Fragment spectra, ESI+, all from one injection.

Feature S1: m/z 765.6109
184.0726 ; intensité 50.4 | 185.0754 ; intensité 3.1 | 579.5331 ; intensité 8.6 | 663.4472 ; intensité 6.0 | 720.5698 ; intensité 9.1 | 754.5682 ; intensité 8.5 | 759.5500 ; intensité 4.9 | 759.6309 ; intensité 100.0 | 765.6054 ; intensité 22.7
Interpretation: Ion formula probably C41H86N2O8P+. Some main peaks are unassigned, so the spectrum may be mixed. Eluted at 7.6 min.

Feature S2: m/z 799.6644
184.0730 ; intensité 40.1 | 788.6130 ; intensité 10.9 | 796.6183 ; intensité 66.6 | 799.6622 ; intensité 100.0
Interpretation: Ion formula probably C46H92N2O6P+. Eluted at 7.6 min.

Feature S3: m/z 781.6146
184.0720 ; intensité 22.4 | 364.2929 ; intensité 3.8 | 389.3027 ; intensité 7.9 | 390.3056 ; intensité 7.9 | 393.2941 ; intensité 4.6 | 576.5049 ; intensité 4.9 | 598.4863 ; intensité 17.3 | 598.5495 ; intensité 48.8 | 639.5695 ; intensité 8.6 | 640.5715 ; intensité 100.0 <C37H80NNaO3P+ loss of C6H7NO3> | 722.4789 ; intensité 21.8 | 722.5416 ; intensité 86.2 <C40H78NNaO6P+ loss of C3H9N>
Interpretation: Likely formula C43H87N2O6P ([M+Na]+, ion C43H87N2NaO6P+). Confidence 0.85. Eluted at 7.7 min.

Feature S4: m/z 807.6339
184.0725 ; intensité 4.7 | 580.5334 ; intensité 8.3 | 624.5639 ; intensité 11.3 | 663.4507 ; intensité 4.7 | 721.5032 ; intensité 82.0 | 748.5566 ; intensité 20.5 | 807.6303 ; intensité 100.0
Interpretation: Ion formula C45H89N2NaO6P+; adduct and structure open. Eluted at 7.7 min.

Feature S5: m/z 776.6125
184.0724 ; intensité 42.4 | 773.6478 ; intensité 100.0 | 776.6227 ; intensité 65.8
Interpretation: Ion formula probably C43H87NO8P+. Eluted at 7.7 min.

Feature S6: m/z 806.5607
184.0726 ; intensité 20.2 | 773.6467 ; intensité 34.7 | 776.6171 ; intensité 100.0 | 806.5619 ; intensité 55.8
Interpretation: Ion formula probably C44H82NNaO8P+. Another ion of the same compound would help confirm this. Some main peaks are unassigned, so the spectrum may be mixed. Eluted at 7.8 min.

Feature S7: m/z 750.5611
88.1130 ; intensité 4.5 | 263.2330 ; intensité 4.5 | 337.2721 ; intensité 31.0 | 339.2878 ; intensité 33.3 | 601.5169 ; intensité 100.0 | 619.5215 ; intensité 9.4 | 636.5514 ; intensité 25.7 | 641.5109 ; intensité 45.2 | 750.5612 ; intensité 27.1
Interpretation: Formula candidates: C42H76N3O8+ (93% of fragment height). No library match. Eluted at 7.8 min.

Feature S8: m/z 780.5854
184.0752 ; intensité 3.5 | 337.2713 ; intensité 22.0 <C21H37O3+> | 339.2881 ; intensité 30.7 <C21H39O3+> | 389.3031 ; intensité 13.4 <C25H41O3+> | 392.2927 ; intensité 8.7 | 597.4782 ; intensité 3.3 | 599.6028 ; intensité 3.0 | 601.5151 ; intensité 100.0 <C39H69O4+ loss of C6H14NO3P> | 619.5296 ; intensité 7.3 | 636.5513 ; intensité 33.3 | 639.5662 ; intensité 6.8 <C43H75O3+ loss of C2H8NO4P> | 641.5086 ; intensité 48.7 | 721.4781 ; intensité 5.0 | 750.5530 ; intensité 43.9 <C44H79O7P+•>
Interpretation: Ion formula probably C45H83NO7P+. This scan alone may not settle the call. Confidence 0.89. Eluted at 7.8 min.

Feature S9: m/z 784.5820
146.9803 ; intensité 1.4 | 184.0724 ; intensité 16.7 <C5H15NO4P+> | 337.2736 ; intensité 5.3 <C21H37O3+> | 339.2872 ; intensité 5.9 <C21H39O3+> | 389.3037 ; intensité 7.0 <C25H41O3+> | 392.2905 ; intensité 2.8 <C20H43NO4P+> | 579.5344 ; intensité 1.5 <C37H71O4+> | 597.4837 ; intensité 2.4 <C32H70O7P+ loss of C12H13NO> | 601.5151 ; intensité 28.1 <C39H69O4+ loss of C5H14NO4P> | 619.5262 ; intensité 3.2 <C39H71O5+ loss of C5H12NO3P> | 636.5521 ; intensité 8.1 <C39H74NO5+ loss of C5H9O3P> | 639.5680 ; intensité 3.5 <C43H75O3+ loss of CH8NO5P> | 641.5072 ; intensité 12.1 | 721.4776 ; intensité 2.8 | 725.5031 ; intensité 3.4 | 750.5530 ; intensité 10.2 <C44H79O7P+•> | 780.5630 ; intensité 34.9 | 784.5812 ; intensité 100.0 <precursor>
Interpretation: Ion formula probably C44H83NO8P+. Confidence 0.72. Eluted at 7.8 min.

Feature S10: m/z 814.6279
184.0732 ; intensité 32.1 <C5H15NO4P+> | 788.6136 ; intensité 47.9 <C44H87NO8P+ loss of C2H2> | 814.6298 ; intensité 100.0 <precursor>
Interpretation: Likely formula C46H88NO8P ([M+H]+, ion C46H89NO8P+). Confidence 0.81. Eluted at 7.8 min.

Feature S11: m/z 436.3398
149.0228 ; intensité 87.7 <C8H5O3+> | 167.0336 ; intensité 16.0 <C8H7O4+> | 191.0712 ; intensité 11.4 | 209.0797 ; intensité 12.1 <C11H13O4+> | 279.1585 ; intensité 14.2 <C16H23O4+ loss of C10H23N> | 301.1393 ; intensité 5.3 | 391.2816 ; intensité 46.4 <C24H39O4+ loss of C2H7N> | 413.2656 ; intensité 100.0 | 436.3423 ; intensité 17.8 <precursor>
Interpretation: Likely formula C26H42O4 ([M+NH4]+, ion C26H46NO4+). Likely class: Benzene and substituted derivatives. This scan alone may not settle the call. Confidence 0.86. Eluted at 7.8 min.

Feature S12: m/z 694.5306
149.0231 ; intensité 27.5 <C8H5O3+> | 167.0347 ; intensité 8.2 | 191.0697 ; intensité 3.6 | 209.0797 ; intensité 7.7 <C11H13O4+> | 279.1604 ; intensité 9.0 | 301.1390 ; intensité 3.6 | 391.2821 ; intensité 32.6 | 413.2640 ; intensité 59.2 <C19H42O7P+> | 436.3415 ; intensité 18.5 | 579.5309 ; intensité 100.0 | 694.5392 ; intensité 21.9 <precursor>
Interpretation: Ion formula C37H77NO8P+; adduct and structure open. Likely class: Glycerophospholipids. Confidence 0.90. Eluted at 7.8 min.

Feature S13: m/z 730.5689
149.0231 ; intensité 3.8 | 184.0719 ; intensité 3.6 | 279.1587 ; intensité 4.4 <C16H23O4+> | 339.2877 ; intensité 30.5 <C21H39O3+> | 391.2815 ; intensité 18.7 <C24H39O4+> | 392.2914 ; intensité 15.3 | 413.2651 ; intensité 24.4 <C19H42O7P+> | 436.3385 ; intensité 8.9 | 579.5314 ; intensité 100.0 <C37H71O4+ loss of C4H10NO3P> | 589.5505 ; intensité 8.2 <C39H73O3+ loss of C2H8NO4P> | 694.5341 ; intensité 16.7 | 730.5687 ; intensité 67.8 <precursor>
Interpretation: Tentatively the lipid PE O-36:2 (C41H80NO7P, [M+H]+). Confidence 0.58. Eluted at 7.8 min.

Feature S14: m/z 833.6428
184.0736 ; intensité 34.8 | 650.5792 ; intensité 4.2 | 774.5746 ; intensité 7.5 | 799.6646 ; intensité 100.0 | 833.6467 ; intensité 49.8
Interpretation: Ion formula probably C47H91N2NaO6P+. This scan alone may not settle the call. Some main peaks are unassigned, so the spectrum may be mixed. Eluted at 7.8 min.

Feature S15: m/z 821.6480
184.0724 ; intensité 2.6 | 638.5807 ; intensité 9.9 | 758.5656 ; intensité 2.6 | 762.5725 ; intensité 18.4 <C43H82NNaO6P+ loss of C3H9N> | 763.6000 ; intensité 3.8 <C44H85NaO6P+ loss of C2H6N2> | 816.6412 ; intensité 28.4 | 821.6457 ; intensité 100.0 <precursor>
Interpretation: Ion formula probably C46H91N2NaO6P+. Confidence 0.80. Eluted at 7.9 min.

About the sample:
Sample origin: Homo sapiens
Run details: material: plasma
Study: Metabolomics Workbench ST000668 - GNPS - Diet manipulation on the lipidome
